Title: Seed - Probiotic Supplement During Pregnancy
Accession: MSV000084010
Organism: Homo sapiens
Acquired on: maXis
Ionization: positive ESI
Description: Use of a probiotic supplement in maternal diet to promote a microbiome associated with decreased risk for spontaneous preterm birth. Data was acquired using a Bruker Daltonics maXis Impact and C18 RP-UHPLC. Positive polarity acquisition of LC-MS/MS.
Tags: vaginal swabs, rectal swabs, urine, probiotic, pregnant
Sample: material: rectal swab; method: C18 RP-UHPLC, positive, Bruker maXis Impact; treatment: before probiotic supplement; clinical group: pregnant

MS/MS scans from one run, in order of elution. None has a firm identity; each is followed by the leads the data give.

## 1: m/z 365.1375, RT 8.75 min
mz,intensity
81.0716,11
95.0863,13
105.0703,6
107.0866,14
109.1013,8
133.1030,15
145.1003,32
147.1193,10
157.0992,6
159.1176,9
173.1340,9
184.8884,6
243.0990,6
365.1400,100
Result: Formula candidates: C14H25N2O7S+ 0.15. Low-mass fragments fit 159.1176 C12H15+, 107.0866 C8H11+, 95.0863 C7H11+, 81.0716 C6H9+.

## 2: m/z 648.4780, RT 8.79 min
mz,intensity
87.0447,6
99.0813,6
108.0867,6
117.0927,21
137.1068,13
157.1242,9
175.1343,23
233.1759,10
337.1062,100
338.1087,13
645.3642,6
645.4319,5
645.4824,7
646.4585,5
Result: Low-mass fragments fit 157.1242 C9H17O2+, 87.0447 C4H7O2+.

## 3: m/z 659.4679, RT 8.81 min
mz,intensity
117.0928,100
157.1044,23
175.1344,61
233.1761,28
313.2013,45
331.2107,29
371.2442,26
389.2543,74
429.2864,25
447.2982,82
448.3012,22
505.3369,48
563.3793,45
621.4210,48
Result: Low-mass fragments fit 117.0928 C6H13O2+.

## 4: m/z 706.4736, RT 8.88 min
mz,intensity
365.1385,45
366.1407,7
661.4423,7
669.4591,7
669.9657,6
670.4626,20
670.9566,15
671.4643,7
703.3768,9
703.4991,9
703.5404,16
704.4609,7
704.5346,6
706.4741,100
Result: Ion formula probably C40H69NO7P+. This scan alone may not settle the call.

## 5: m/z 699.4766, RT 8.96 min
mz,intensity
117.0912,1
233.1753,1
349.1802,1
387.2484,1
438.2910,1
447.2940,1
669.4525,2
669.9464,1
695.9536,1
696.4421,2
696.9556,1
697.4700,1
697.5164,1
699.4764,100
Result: Ion formula probably C40H68NaO8+. This scan alone may not settle the call.

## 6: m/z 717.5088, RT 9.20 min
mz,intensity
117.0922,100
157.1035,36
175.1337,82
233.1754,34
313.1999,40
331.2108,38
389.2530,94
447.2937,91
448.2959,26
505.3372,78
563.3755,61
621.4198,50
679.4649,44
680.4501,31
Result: Formula candidates: C39H74O9P+ 0.38.

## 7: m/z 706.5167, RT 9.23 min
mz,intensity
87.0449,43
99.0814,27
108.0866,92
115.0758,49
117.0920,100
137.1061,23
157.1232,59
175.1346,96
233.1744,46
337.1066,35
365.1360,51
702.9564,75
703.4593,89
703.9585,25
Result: Low-mass fragments fit 87.0449 C4H7O2+.

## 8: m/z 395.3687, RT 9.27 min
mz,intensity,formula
81.0712,21,C6H9+
95.0867,21,C7H11+
105.0698,31,C8H9+
109.1019,19,C8H13+
119.0862,22,C9H11+
133.1014,46,C10H13+
145.1018,100,C11H13+
147.1176,60,C11H15+
157.1020,19,C12H13+
159.1178,74,C12H15+
173.1327,32,C13H17+
199.1515,22,
255.2126,17,C19H27+ (C10H20 lost)
395.3669,39,C29H47+ precursor
Result: Ion C29H47+, likely [M+H-2H2O]+ of C29H50O2; structure open.

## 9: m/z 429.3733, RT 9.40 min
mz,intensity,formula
81.0703,7,C6H9+
95.0866,10,C7H11+
107.0862,5,C8H11+
109.1015,6,C8H13+
135.1167,7,C10H15+
145.1018,6,C11H13+
147.1177,7,C11H15+
157.1016,8,C12H13+
159.1172,10,C12H15+
175.1126,17,C12H15O+
393.3528,12,C29H45+ (2 H2O lost)
411.3634,23,C29H47O+ (H2O lost)
412.3645,9,
429.3728,100,C29H49O2+ precursor
Result: Tentatively CCC(CCC(C)C1CCC2C3C(=O)C=C4CC(O)CCC4(C)C3CCC12C)C(C)C or a related isomer (C29H48O2, [M+H]+). Likely class: Steroids and steroid derivatives.
Chance of each structure for C29H48O2 [M+H]+: CCC(CCC(C)C1CCC2C3C(=O)C=C4CC(O)CCC4(C)C3CCC12C)C(C)C 24%; 6alpha-hydroxystigmast-4-en-3-one, CCC(CCC(C)C1CCC2C3CC(O)C4=CC(=O)CCC4(C)C3CCC12C)C(C)C 10%; CCC(CCC(C)C1CCC2C3C(C=O)=C4CC(O)CCC4(C)C3CCC12C)C(C)C 5%; not listed 61%

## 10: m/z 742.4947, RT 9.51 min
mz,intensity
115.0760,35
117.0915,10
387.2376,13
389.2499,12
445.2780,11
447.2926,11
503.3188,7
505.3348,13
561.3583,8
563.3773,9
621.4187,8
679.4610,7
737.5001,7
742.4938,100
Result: Formula candidates: C40H73NO9P+ 0.08.

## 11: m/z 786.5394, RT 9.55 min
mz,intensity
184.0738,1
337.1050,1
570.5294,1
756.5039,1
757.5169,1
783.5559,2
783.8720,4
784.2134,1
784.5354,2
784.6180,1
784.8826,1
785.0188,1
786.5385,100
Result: Ion formula probably C42H77NO10P+. This scan alone may not settle the call.

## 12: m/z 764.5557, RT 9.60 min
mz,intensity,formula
87.0444,29,C4H7O2+
99.0808,32,C6H11O+
108.0862,67,
115.0752,57,C6H11O2+
117.0921,100,C6H13O2+
137.1070,34,
157.1237,35,C9H17O2+
166.1277,25,
175.1335,95,C9H19O3+
176.1375,13,
233.1752,47,C12H25O4+
309.2300,17,
337.1053,14,
367.2692,15,
Result: Ion formula probably C44H79NO7P+. This scan alone may not settle the call.

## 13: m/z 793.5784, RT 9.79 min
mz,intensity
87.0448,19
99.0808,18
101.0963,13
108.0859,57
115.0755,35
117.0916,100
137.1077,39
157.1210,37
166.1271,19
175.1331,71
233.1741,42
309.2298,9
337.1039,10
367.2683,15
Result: Low-mass fragments fit 87.0448 C4H7O2+.

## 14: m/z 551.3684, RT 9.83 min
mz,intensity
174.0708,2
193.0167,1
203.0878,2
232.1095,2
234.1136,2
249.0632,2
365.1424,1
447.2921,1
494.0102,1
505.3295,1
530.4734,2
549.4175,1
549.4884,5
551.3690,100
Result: Neutral losses: C2H6O to 505.3295.

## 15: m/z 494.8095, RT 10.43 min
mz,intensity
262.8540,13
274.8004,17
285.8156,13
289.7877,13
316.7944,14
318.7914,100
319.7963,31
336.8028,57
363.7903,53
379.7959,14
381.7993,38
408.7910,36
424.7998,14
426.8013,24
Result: Likely inorganic or metal-containing ion.

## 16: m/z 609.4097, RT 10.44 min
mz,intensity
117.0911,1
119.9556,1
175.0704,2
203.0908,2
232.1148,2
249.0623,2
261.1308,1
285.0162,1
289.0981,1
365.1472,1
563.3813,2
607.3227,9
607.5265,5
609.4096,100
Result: Likely siloxane background ion. This scan alone may not settle the call.

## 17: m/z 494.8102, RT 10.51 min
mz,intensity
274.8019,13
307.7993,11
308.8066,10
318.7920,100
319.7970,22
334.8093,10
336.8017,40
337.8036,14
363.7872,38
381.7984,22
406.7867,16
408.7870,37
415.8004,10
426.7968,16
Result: Likely inorganic or metal-containing ion.

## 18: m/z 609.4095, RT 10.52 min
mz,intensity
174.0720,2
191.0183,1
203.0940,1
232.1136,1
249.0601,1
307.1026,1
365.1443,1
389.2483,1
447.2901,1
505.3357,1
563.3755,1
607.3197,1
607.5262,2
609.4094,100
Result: Likely siloxane background ion. This scan alone may not settle the call.

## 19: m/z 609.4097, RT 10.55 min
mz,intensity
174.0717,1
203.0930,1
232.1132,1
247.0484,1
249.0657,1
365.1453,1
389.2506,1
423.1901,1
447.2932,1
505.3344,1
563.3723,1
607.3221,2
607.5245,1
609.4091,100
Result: Likely siloxane background ion. This scan alone may not settle the call.

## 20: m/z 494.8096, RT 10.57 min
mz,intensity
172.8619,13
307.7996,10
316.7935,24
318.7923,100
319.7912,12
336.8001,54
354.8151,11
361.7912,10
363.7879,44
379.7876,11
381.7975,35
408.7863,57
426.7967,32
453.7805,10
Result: Likely inorganic or metal-containing ion.

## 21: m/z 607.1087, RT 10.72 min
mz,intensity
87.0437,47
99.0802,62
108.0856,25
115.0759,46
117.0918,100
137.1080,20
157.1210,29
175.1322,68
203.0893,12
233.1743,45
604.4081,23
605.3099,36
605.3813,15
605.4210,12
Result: Formula candidates: C23H28O17P+ 0.14. Low-mass fragments fit 87.0437 C4H7O2+.

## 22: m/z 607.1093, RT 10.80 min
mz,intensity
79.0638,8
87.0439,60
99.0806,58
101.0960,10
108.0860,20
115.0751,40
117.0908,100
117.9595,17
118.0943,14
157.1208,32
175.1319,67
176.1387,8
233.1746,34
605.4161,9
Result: Low-mass fragments fit 87.0439 C4H7O2+.

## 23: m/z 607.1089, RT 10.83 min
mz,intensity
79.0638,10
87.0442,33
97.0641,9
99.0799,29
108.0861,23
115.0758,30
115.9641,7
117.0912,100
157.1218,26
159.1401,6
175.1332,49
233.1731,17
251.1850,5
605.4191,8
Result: Formula candidates: C23H28O17P+ 0.10. Low-mass fragments fit 159.1401 C9H19O2+, 87.0442 C4H7O2+.

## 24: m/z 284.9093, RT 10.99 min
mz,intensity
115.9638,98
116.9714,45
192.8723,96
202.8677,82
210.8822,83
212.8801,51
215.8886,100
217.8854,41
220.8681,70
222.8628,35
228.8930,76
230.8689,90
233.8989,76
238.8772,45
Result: Likely inorganic or metal-containing ion.

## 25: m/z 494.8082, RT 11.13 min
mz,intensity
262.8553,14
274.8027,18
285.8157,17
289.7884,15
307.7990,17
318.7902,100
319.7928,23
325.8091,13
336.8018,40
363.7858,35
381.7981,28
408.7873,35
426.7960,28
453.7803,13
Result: Likely inorganic or metal-containing ion.

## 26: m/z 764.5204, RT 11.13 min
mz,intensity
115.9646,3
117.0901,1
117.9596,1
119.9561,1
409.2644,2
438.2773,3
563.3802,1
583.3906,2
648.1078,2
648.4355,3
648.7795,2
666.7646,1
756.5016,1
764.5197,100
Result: Ion formula probably C43H75NO8P+. This scan alone may not settle the call.

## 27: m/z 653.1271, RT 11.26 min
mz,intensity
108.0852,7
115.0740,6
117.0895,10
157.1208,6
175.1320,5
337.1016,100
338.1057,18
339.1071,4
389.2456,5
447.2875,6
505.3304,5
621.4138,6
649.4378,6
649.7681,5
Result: Formula candidates: C35H25O13+ 0.25.

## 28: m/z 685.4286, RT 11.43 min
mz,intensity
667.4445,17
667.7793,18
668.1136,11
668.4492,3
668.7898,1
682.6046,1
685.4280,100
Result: Ion formula probably C42H63NaO4P+. Another ion of the same compound would help confirm this.

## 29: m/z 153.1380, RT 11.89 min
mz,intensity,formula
96.0799,16,C6H10N+ (C3H7N lost)
98.0830,6,
116.0585,3,
125.1053,11,
153.1377,100,C9H17N2+ precursor
Result: Ion formula probably C9H17N2+.
